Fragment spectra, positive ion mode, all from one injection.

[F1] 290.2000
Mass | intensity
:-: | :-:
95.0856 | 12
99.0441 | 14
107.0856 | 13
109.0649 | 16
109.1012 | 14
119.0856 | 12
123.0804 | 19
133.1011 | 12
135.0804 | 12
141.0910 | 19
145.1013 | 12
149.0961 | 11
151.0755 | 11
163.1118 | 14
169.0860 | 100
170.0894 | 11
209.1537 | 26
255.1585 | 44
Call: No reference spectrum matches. No formula scored well. Low-mass fragments fit 109.1012 C8H13+, 95.0856 C7H11+. It comes off at 2.5 min.

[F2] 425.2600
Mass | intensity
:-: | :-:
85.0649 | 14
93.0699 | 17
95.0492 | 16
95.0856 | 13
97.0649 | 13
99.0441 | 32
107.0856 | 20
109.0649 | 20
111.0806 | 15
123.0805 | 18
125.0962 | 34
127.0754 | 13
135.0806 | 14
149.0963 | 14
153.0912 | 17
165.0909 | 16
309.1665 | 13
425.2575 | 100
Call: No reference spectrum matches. No formula scored well. Low-mass fragments fit 107.0856 C8H11+, 95.0856 C7H11+, 93.0699 C7H9+. It comes off at 2.5 min.

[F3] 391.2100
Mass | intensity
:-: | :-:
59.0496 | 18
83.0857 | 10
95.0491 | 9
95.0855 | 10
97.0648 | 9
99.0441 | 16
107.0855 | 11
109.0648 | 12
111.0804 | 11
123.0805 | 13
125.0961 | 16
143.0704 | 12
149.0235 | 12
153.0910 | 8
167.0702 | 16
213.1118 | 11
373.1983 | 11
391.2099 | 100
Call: Tentative composition C20H32NaO6+. A better scan would help confirm this. Confidence 0.53. It comes off at 2.5 min.

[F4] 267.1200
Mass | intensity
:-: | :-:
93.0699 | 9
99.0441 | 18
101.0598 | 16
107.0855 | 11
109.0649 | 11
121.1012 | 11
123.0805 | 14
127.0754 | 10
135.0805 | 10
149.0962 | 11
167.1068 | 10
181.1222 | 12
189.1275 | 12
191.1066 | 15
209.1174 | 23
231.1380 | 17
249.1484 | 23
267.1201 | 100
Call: Ion C12H20NaO5+, likely [M+Na]+ of C12H20O5; structure open. Confidence 0.86. It comes off at 2.4 min.

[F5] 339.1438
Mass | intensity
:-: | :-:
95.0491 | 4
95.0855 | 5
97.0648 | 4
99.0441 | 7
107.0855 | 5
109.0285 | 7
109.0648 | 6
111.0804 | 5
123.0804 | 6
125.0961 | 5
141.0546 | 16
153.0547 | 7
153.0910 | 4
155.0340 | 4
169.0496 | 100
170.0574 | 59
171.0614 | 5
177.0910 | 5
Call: Ion C17H23O7+, likely [M+H]+ of C17H22O7; structure open. Confidence 0.81. It comes off at 2.5 min.

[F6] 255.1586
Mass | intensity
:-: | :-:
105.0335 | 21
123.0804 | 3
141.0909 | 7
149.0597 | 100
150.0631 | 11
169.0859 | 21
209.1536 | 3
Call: Ion C14H23O4+, likely [M+H]+ of C14H22O4; structure open. Some main peaks are unassigned, so the spectrum may be mixed. It comes off at 2.5 min.

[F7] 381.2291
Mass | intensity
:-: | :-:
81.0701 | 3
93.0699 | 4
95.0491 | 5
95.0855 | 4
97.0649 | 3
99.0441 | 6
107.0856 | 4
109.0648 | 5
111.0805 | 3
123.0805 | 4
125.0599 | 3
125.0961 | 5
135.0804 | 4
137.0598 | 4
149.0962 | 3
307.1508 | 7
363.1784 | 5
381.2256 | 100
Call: Tentative composition C21H33O6+. Confidence 0.74. It comes off at 2.4 min.

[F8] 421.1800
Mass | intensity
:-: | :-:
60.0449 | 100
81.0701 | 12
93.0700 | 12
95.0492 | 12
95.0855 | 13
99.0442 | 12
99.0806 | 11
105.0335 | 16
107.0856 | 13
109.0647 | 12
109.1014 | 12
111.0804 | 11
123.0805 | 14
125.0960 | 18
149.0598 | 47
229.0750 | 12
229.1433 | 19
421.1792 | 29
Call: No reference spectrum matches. Candidate ion formulas, none certain: C17H29N2O10+, score 0.23. Low-mass fragments fit 107.0856 C8H11+, 95.0855 C7H11+, 60.0449 C2H6NO+. It comes off at 2.4 min.

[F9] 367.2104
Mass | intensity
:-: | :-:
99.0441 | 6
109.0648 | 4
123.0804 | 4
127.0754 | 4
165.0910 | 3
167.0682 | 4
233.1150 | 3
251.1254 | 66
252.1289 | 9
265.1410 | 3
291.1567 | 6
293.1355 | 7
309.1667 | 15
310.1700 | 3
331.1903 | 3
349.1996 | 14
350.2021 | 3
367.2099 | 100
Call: Ion C18H32NaO6+, likely [M+Na]+ of C18H32O6; structure open. Another ion of the same compound would help confirm this. Confidence 0.89. It comes off at 2.4 min.

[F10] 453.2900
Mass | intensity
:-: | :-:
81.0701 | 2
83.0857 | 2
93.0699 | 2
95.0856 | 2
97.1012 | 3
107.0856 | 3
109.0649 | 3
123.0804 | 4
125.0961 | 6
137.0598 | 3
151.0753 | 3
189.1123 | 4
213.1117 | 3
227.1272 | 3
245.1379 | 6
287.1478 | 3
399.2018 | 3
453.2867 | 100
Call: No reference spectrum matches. No formula scored well. Low-mass fragments fit 107.0856 C8H11+, 97.1012 C7H13+, 81.0701 C6H9+. It comes off at 2.5 min.

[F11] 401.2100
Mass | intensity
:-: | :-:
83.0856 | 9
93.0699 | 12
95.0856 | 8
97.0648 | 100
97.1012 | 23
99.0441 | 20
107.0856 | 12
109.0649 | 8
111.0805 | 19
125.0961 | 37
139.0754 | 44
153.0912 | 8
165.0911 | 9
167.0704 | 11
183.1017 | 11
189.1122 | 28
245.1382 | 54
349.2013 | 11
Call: Tentative composition C19H33N2O5S+. The call may need more than this one scan. Confidence 0.52. It comes off at 2.5 min.

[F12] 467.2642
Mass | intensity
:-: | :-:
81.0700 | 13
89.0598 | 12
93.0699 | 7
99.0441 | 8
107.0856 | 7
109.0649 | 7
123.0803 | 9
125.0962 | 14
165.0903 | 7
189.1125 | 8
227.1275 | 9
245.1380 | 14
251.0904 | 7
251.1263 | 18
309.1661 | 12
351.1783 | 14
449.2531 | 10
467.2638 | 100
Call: Tentative composition C23H40NaO8+. A better scan would help confirm this. Confidence 0.67. It comes off at 2.6 min.

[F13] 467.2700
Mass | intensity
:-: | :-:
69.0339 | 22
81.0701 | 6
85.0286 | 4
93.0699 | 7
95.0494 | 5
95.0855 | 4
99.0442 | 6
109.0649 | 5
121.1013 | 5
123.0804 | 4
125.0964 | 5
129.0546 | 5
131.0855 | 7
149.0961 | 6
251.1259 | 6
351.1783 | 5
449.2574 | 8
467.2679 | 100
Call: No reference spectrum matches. Candidate ion formulas, none certain: C19H39N4O9+, score 0.34. Low-mass fragments fit 131.0855 C10H11+, 93.0699 C7H9+, 81.0701 C6H9+. It comes off at 2.4 min.

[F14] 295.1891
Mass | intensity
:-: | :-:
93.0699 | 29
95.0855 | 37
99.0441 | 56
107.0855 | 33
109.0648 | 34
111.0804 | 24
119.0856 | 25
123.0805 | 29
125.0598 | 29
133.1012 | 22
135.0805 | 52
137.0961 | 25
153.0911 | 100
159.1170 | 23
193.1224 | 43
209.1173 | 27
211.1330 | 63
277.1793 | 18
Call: Ion C17H27O4+, likely [M+H]+ of C17H26O4; structure open. Confidence 0.84. It comes off at 2.4 min.

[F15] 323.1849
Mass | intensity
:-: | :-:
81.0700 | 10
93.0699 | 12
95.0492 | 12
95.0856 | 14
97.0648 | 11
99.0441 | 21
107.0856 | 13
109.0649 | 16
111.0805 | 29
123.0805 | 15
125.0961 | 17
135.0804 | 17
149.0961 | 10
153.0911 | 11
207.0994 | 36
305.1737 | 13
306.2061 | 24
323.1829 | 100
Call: Composition C18H27O5+; not identified further. A better scan would help confirm this. Confidence 0.97. It comes off at 2.4 min.

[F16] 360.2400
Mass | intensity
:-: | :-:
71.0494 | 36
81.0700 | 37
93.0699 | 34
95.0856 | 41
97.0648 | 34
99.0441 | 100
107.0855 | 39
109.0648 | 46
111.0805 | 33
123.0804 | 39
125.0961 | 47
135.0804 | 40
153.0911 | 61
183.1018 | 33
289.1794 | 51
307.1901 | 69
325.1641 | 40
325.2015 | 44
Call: Ion C18H34NO6+, likely [M+NH4]+ of C18H30O6; structure open. Confidence 0.80. It comes off at 2.4 min.

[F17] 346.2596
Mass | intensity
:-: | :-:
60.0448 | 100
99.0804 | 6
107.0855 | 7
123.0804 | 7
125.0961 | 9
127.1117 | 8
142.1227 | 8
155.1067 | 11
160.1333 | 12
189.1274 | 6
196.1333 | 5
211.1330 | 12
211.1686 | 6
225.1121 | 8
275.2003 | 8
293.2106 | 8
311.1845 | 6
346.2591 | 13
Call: Tentative composition C18H36NO5+. A better scan would help confirm this. Confidence 0.78. It comes off at 2.5 min.

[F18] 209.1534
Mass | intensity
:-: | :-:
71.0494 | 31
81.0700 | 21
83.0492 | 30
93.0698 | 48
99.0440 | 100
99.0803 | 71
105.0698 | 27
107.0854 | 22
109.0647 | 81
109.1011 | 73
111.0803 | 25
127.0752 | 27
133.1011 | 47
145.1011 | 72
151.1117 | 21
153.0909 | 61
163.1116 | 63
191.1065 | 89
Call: Ion C13H21O2+, likely [M+H]+ of C13H20O2; structure open. Confidence 0.85. It comes off at 2.5 min.

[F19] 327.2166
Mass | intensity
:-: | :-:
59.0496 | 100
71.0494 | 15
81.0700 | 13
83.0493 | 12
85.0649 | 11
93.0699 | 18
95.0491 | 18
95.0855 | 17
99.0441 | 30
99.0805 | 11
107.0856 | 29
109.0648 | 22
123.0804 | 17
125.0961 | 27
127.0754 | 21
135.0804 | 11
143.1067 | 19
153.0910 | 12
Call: Ion C18H31O5+, likely [M+H]+ of C18H30O5; structure open. Confidence 0.85. It comes off at 2.5 min.

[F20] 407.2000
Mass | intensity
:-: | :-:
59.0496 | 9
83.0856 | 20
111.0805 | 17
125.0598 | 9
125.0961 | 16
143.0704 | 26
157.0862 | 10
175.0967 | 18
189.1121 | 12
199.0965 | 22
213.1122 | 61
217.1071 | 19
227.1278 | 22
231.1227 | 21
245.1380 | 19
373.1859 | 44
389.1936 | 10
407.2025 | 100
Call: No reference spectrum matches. No formula scored well. Low-mass fragments fit 83.0856 C6H11+, 59.0496 C3H7O+. It comes off at 2.6 min.

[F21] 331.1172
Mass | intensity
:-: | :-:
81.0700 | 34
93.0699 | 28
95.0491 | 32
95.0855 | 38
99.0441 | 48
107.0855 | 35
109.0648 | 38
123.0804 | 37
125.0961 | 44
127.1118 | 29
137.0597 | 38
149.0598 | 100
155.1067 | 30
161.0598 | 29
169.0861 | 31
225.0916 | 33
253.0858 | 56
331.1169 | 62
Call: Tentative composition C18H19O6+. Confidence 0.62. It comes off at 2.5 min.

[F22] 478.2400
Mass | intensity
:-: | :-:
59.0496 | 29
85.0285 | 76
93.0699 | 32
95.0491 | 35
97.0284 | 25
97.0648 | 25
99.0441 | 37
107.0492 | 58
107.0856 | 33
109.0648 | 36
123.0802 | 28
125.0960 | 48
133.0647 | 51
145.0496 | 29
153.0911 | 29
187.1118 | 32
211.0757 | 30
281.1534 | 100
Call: Tentatively Aceroside I, OCC1OC(Oc2ccc3cc2Oc2ccc(cc2)CCC(O)CCCC3)C(O)C(O)C1O or a related isomer (C25H32O8, [M+NH4]+). Confidence 0.51. It comes off at 2.5 min.
Structure candidates for C25H32O8 [M+NH4]+, most likely first: 0.19 Aceroside I, OCC1OC(Oc2ccc3cc2Oc2ccc(cc2)CCC(O)CCCC3)C(O)C(O)C1O | 0.10 Aceroside B1, OCC1OC(Oc2ccc3cc2Oc2ccc(cc2)CCCCC(O)CC3)C(O)C(O)C1O | 0.03 OCC1OC(Oc2cc3ccc2Oc2ccc(cc2)CCC(O)CCCC3)C(O)C(O)C1O | 0.68 other

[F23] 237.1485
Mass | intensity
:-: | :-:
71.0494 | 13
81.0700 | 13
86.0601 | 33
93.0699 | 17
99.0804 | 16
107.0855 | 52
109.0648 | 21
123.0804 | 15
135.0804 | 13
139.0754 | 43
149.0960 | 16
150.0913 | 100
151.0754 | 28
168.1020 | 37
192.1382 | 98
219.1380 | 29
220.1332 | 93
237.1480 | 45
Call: Ion C14H21O3+, likely [M+H]+ of C14H20O3; structure open. Some main peaks are unassigned, so the spectrum may be mixed. It comes off at 2.5 min.

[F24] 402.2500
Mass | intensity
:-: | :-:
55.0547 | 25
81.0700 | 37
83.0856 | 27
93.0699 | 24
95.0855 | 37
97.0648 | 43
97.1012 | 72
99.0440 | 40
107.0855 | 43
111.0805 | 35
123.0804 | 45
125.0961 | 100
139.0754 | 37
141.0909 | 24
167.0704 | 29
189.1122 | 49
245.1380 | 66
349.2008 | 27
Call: Ion C20H36NO7+, likely [M+NH4]+ of C20H32O7; structure open. A better scan would help confirm this. Confidence 0.79. It comes off at 2.5 min.

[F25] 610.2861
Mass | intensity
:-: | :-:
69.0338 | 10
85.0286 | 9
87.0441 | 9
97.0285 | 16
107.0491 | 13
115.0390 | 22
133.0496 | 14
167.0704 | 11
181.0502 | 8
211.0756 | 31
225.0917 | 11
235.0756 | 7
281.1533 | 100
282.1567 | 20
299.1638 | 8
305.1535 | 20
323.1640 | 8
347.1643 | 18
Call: Tentatively Aceroside III, OCC1(O)COC(OCC2OC(OC3CCCCc4ccc(O)c(c4)Oc4ccc(cc4)CC3)C(O)C(O)C2O)C1O or a related isomer (C30H40O12, [M+NH4]+). Confidence 0.52. It comes off at 2.6 min.
Structure candidates for C30H40O12 [M+NH4]+, most likely first: 0.34 Aceroside III, OCC1(O)COC(OCC2OC(OC3CCCCc4ccc(O)c(c4)Oc4ccc(cc4)CC3)C(O)C(O)C2O)C1O | 0.13 OCC1(O)COC(OCC2OC(OC3CCCCc4ccc(O)c(c4)Oc4cccc(c4)CC3)C(O)C(O)C2O)C1O | 0.53 other

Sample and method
Sample origin: Homo sapiens
Instrument: Q Exactive
Extract: ethanol-water (9:1)
Material: oral cavity swab
Method: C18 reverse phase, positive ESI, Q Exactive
Time: day 6
MassIVE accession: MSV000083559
